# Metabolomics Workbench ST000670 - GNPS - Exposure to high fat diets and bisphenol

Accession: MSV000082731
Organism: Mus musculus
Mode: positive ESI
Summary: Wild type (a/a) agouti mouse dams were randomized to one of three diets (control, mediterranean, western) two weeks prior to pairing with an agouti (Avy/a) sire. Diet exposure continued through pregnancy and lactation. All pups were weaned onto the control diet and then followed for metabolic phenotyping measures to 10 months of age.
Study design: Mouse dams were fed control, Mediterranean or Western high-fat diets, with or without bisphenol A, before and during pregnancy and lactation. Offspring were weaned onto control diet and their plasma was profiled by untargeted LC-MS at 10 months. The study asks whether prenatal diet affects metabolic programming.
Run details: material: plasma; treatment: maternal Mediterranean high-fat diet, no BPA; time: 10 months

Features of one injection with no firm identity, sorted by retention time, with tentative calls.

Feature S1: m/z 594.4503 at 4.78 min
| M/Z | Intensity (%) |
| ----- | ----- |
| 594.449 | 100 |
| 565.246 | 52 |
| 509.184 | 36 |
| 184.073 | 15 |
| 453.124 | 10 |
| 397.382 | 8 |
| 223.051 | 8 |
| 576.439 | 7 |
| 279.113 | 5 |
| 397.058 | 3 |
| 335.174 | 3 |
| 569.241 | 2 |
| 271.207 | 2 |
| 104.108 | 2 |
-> Ion formula probably C31H65NO7P+.

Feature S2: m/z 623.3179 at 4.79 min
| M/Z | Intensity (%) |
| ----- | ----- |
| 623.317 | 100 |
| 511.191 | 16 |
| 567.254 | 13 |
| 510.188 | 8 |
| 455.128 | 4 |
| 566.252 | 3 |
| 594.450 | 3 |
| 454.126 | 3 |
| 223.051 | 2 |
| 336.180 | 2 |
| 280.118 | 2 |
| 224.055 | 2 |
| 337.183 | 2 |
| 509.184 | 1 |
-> Ion formula probably C33H51O7P2+. What was isolated is the M+2 isotope of that ion.

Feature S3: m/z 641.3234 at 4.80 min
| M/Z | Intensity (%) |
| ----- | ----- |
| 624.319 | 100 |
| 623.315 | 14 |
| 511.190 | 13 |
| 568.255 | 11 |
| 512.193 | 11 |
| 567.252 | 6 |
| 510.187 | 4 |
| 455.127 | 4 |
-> Candidate ion formulas, none certain: C28H54N2O10PS+ (score 0.21, explains 88%). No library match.

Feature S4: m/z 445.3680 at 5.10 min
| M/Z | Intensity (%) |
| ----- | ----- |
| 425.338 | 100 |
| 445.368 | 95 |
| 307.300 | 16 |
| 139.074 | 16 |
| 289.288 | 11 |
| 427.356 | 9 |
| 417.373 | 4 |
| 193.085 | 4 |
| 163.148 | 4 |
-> Ion formula C29H49O3+; adduct and structure open.

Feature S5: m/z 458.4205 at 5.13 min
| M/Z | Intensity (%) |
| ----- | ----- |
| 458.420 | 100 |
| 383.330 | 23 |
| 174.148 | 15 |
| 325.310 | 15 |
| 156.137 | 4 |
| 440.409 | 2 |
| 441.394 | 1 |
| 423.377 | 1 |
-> Ion formula C27H56NO4+; adduct and structure open. Class: Fatty Acyls. This scan alone may not settle the call. Estimated probability 0.97.
Annotated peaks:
458.420 precursor
441.394 C27H53O4+ (loss of NH3)
440.409 C27H54NO3+ (loss of H2O)
325.310 C21H41O2+ (loss of C6H15NO2)
174.148 C9H20NO2+
156.137 C9H18NO+

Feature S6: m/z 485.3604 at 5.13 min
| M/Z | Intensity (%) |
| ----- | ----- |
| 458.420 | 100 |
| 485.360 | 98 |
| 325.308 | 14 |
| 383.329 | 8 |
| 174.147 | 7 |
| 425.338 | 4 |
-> Ion formula probably C29H50NaO4+. Another ion of the same compound would help confirm this.

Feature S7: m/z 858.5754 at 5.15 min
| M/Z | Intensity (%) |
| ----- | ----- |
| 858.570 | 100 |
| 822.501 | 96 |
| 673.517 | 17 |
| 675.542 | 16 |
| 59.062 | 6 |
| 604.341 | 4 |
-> Ion formula probably C50H76N5O7+. Another ion of the same compound would help confirm this.

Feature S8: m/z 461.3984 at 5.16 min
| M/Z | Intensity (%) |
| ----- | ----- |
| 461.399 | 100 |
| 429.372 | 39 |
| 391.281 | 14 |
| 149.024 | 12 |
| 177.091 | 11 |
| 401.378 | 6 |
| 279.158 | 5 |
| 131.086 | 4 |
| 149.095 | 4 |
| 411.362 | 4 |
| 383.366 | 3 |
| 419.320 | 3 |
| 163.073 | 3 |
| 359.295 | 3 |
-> Ion formula probably C30H53O3+. Estimated probability 0.88.
Structure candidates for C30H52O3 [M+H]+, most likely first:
14% Schleicherastatin 1, CCC(CC(O)C(C)C1CCC2C3C(OC)C=C4CC(O)CCC4(C)C3CCC12C)C(C)C
8% COC12OC(C)(CCCC(C)CCCC(C)CCCC(C)C)CCC1=C(C)C(=O)C(C)=C2C
7% COCc1c(C)c(C)c(O)c2c1OC(C)(CCCC(C)CCCC(C)CCCC(C)C)CC2
71% none of these
Annotated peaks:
461.399 precursor
429.372 C29H49O2+ (loss of CH4O)
411.362 C29H47O+ (loss of CH6O2)
401.378 C28H49O+ (loss of C2H4O2)
383.366 C28H47+ (loss of C2H6O3)
359.295 C24H39O2+ (loss of C6H14O)
177.091 C11H13O2+
149.095 C10H13O+
131.086 C10H11+

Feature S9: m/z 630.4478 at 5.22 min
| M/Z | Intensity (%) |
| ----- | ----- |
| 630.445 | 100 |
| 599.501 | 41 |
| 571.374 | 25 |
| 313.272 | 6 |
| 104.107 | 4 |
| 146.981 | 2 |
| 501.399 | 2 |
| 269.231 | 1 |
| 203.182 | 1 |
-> Ion formula probably C32H66NNaO7P+. This scan alone may not settle the call.

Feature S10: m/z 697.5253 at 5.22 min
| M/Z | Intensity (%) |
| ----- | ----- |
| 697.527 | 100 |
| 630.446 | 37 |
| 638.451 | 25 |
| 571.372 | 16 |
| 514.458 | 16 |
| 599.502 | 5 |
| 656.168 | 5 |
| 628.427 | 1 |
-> Ion formula C37H75N2NaO6P+; adduct and structure open.

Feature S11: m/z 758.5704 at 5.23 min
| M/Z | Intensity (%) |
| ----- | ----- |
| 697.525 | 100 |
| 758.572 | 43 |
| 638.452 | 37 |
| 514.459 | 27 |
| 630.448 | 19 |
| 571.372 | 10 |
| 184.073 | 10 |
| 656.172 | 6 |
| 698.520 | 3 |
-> Ion formula probably C42H81NO8P+. This scan alone may not settle the call. Much of the strong signal is not assigned to this ion.

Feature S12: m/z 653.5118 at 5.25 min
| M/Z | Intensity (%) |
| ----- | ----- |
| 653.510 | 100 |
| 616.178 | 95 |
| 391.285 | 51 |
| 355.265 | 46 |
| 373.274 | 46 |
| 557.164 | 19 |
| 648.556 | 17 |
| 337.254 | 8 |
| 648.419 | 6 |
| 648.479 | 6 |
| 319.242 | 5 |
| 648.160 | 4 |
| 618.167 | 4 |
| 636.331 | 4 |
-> Ion formula probably C42H69O5+. Estimated probability 0.55.
Annotated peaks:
653.510 precursor
391.285 C24H39O4+
373.274 C24H37O3+
355.265 C24H35O2+
337.254 C24H33O+
319.242 C24H31+

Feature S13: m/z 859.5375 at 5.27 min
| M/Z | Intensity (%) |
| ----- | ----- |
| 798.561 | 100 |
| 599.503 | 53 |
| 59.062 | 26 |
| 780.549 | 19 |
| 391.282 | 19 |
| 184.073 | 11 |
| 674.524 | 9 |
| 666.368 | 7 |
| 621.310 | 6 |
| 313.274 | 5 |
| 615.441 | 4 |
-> Ion formula probably C45H80O13P+. Another ion of the same compound would help confirm this.

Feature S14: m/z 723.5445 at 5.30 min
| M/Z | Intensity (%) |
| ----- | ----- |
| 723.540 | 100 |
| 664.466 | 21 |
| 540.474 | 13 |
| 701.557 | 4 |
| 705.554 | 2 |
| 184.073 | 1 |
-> C39H77N2NaO6P+; most likely C39H77N2O6P as [M+Na]+. No structure assigned. Estimated probability 0.83.
Annotated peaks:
723.540 precursor
664.466 C36H68NNaO6P+ (loss of C3H9N)

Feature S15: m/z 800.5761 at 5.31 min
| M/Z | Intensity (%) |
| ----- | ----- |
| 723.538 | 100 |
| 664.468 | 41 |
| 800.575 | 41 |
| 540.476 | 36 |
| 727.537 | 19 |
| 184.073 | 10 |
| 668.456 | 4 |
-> Ion formula probably C44H83NO9P+. This scan alone may not settle the call.

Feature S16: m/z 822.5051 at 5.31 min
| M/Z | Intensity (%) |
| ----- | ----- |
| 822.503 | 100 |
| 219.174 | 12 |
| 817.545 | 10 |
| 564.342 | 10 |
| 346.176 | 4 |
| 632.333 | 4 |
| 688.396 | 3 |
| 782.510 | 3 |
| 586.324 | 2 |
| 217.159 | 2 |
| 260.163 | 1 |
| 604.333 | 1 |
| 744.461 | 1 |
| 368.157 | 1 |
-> Ion formula probably C48H69N3NaO7+. Estimated probability 0.61.
Structure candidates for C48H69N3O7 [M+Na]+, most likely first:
5% CC(C)(C)c1cc(Cn2c(=O)n(Cc3cc(C(C)(C)C)c(O)c(C(C)(C)C)c3)c(=O)n(C(O)c3cc(C(C)(C)C)c(O)c(C(C)(C)C)c3)c2=O)cc(C(C)(C)C)c1O (in silico)
5% CC(C)(C)c1cc(Cn2c(=O)n(Cc3cc(C(C)(C)C)c(O)c(C(C)(C)C)c3)c(=O)n(Cc3cc(C(C)(C)C)c(O)c(C(C)(C)CO)c3)c2=O)cc(C(C)(C)C)c1O (in silico)
3% CC(C)(C)c1cc(Cn2c(=O)n(Cc3cc(C(C)(C)C)c(O)c(C(C)(C)C)c3)c(=O)n(Cc3cc(C(C)(C)C)c(O)c(C(C)(C)C)c3O)c2=O)cc(C(C)(C)C)c1O (in silico)
87% none of these
Annotated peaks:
822.503 precursor
604.333 C33H47N3NaO6+
368.157 C18H23N3NaO4+
219.174 C15H23O+
217.159 C15H21O+

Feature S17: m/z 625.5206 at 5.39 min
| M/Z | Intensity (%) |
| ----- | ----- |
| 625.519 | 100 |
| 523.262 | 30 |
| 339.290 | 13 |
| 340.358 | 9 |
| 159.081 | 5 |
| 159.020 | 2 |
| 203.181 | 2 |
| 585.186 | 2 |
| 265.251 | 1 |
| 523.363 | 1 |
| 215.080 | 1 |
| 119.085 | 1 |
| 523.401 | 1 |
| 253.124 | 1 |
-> Likely siloxane background ion. This scan alone may not settle the call. Estimated probability 0.91.

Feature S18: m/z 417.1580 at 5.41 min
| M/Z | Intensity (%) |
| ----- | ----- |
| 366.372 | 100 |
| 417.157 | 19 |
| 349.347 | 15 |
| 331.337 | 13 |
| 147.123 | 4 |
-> Ion formula probably C19H31O6P2+. This scan alone may not settle the call. Much of the strong signal is not assigned to this ion.

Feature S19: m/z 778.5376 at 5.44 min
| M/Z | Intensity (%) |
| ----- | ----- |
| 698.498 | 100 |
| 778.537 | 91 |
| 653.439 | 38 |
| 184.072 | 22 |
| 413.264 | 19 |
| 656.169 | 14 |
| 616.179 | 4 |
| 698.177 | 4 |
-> Ion formula probably C44H77NO8P+.

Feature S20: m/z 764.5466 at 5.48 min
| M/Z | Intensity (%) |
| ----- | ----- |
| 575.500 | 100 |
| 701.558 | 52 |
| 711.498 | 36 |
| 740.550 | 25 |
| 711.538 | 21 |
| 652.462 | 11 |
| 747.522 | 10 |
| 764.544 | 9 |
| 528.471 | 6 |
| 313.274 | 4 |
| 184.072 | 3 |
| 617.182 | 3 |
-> Ion formula C40H79NO10P+; adduct and structure open. This scan alone may not settle the call. Estimated probability 0.92.
Annotated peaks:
764.544 precursor
711.498 C40H72O8P+ (loss of 2 H2O + NH3)
575.500 C37H67O4+ (loss of C3H12NO6P)
313.274 C19H37O3+

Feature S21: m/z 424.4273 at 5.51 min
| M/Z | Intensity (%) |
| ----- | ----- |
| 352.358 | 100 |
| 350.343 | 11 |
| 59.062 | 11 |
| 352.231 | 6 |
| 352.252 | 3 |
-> Candidate ion formulas, none certain: C26H54N3O+ (score 0.19, explains 51%). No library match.

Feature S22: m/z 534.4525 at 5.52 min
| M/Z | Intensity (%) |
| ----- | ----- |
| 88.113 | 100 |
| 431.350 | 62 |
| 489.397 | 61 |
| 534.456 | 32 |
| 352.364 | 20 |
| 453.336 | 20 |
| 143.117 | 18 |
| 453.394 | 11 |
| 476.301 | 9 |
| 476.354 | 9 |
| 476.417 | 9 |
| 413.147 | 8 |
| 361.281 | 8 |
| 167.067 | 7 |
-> Ion formula probably C33H60NO4+. This scan alone may not settle the call.

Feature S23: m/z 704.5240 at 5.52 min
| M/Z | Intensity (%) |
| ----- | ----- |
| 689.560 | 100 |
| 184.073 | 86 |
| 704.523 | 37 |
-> Ion formula C38H75NO8P+; adduct and structure open.

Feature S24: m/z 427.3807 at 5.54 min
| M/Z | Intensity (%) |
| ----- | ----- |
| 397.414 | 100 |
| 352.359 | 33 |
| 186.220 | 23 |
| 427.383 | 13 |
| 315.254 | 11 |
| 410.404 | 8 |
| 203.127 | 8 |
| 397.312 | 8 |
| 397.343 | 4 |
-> Ion formula probably C26H51O4+. This scan alone may not settle the call. Much of the strong signal is not assigned to this ion.

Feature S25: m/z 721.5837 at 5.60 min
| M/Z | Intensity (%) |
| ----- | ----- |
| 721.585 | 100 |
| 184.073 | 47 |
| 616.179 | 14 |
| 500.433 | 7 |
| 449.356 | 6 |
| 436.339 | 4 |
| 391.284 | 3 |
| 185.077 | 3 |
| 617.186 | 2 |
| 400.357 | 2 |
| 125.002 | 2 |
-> C39H82N2O7P+; most likely C39H81N2O7P as [M+H]+. No structure assigned. Estimated probability 0.78.
Annotated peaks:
721.585 precursor
391.284 C24H39O4+
184.073 C5H15NO4P+

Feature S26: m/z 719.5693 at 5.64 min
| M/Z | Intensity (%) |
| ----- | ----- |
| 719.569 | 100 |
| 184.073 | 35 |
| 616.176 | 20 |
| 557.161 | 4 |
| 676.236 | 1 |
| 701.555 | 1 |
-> C39H80N2O7P+; most likely C39H79N2O7P as [M+H]+. No structure assigned. Estimated probability 0.85.
Annotated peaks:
719.569 precursor
184.073 C5H15NO4P+

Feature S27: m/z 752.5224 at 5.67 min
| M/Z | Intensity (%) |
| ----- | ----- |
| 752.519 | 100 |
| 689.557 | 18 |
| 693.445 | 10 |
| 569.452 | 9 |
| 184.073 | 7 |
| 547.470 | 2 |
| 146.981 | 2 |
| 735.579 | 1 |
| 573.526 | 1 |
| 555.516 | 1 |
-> Ion formula probably C40H76NNaO8P+. Class: Glycerophospholipids. This scan alone may not settle the call. Estimated probability 0.81.
Annotated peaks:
752.519 precursor
693.445 C37H67NaO8P+ (loss of C3H9N)
573.526 C38H69O3+ (loss of C2H7NNaO5P)
555.516 C38H67O2+ (loss of C2H9NNaO6P)
146.981 C2H5NaO4P+

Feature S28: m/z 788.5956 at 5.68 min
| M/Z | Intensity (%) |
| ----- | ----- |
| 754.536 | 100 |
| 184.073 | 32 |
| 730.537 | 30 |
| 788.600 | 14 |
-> Ion formula probably C44H85NO8P+. What was isolated is the M+2 isotope of that ion.

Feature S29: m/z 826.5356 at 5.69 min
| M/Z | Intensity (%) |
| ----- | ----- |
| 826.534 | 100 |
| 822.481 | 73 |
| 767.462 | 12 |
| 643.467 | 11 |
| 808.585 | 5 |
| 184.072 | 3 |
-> Ion formula C46H78NNaO8P+; adduct and structure open.
